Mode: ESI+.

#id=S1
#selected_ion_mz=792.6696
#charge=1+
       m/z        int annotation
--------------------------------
  252.2685         12 C17H34N+
  264.2684        100 C18H34N+
  282.2791         11 C18H36NO+
  612.6078          2
  614.6232          4 C42H80NO+
  630.6186          2
Assignment: Probably HexCer 42:2;O2, C48H91NO8, as [M+H-H2O]+. Confidence 0.82. Elutes at 23.5 min.

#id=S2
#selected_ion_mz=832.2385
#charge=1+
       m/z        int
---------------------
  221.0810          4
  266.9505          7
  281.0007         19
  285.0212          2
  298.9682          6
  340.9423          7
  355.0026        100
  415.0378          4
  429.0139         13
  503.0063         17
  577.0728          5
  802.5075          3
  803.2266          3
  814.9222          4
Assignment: Likely siloxane background ion. This scan alone may not settle the call. Confidence 0.93. Elutes at 23.5 min.

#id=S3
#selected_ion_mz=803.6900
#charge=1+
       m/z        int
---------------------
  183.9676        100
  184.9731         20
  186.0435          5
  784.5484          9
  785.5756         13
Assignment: Tentative composition C46H94N2O6P+. What was isolated is the M+2 isotope of that ion. Elutes at 23.9 min.

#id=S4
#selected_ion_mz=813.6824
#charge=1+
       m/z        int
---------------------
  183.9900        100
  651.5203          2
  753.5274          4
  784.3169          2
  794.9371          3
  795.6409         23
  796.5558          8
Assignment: Tentative composition C47H94N2O6P+. This scan alone may not settle the call. Much of the strong signal is not assigned to this ion. Elutes at 23.9 min.

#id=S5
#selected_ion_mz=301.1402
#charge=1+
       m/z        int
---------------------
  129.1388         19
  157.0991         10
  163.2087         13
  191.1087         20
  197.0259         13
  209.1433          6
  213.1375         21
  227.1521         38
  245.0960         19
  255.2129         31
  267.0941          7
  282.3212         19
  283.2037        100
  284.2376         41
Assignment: The ion is C16H22NaO4+. This ion alone may not settle the call. Elutes at 23.9 min.

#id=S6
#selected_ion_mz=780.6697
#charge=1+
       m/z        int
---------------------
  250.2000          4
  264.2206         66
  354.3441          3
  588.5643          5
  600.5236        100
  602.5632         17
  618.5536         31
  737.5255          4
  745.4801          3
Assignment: The ion is C47H90NO7+. This scan alone may not settle the call. Elutes at 24.0 min.

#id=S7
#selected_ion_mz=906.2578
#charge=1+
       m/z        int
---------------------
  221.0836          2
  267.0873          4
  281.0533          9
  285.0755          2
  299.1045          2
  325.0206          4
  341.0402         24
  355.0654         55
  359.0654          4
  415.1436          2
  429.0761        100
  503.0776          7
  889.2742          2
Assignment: Likely siloxane background ion. This scan alone may not settle the call. Confidence 0.93. Elutes at 24.0 min.

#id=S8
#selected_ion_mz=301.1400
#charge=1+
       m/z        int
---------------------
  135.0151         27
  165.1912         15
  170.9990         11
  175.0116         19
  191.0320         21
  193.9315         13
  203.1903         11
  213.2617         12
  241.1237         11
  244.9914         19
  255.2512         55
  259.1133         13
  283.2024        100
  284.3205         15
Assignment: The ion is C16H22NaO4+. This ion alone may not settle the call. Elutes at 24.1 min.

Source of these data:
MS platform: LTQ Velos ETD
Study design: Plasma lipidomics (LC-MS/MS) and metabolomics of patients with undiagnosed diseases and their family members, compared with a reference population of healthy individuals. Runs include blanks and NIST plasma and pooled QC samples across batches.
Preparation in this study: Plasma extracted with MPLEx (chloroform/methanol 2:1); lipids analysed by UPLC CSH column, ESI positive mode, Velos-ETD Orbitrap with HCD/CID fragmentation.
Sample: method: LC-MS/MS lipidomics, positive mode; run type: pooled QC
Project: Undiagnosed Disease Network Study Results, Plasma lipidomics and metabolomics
